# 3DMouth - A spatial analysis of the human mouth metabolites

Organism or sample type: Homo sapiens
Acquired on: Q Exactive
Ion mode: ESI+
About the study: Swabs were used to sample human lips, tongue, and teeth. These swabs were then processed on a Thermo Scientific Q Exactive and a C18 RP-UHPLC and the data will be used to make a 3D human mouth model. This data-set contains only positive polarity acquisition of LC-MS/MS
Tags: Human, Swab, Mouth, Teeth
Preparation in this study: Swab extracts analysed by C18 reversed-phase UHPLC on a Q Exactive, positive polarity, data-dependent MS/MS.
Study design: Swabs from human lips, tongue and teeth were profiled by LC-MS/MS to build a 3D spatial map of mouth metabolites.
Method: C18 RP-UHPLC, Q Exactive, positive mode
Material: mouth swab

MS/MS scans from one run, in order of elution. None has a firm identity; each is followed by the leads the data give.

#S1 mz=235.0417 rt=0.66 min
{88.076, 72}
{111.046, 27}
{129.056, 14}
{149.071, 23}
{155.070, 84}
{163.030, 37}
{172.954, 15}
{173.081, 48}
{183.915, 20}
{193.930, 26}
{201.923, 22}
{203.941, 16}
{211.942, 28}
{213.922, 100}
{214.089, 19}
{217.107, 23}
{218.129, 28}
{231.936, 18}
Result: Small ions: 111.046 C6H7O2+.

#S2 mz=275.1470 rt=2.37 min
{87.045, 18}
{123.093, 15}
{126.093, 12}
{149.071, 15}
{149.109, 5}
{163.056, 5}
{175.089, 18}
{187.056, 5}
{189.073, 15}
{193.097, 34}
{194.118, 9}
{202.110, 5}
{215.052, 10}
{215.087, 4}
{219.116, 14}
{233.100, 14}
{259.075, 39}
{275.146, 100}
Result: Ion formula probably C11H24NaO6+. Another ion of the same compound would help confirm this. Much of the strong signal is not assigned to this ion.

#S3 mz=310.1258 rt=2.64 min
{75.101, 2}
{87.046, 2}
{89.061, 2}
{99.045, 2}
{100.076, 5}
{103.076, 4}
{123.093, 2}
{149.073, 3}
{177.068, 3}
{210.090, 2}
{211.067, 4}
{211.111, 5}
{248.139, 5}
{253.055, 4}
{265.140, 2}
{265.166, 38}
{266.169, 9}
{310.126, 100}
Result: Small ions: 123.093 C7H11N2+, 89.061 C4H9O2+, 87.046 C4H7O2+.
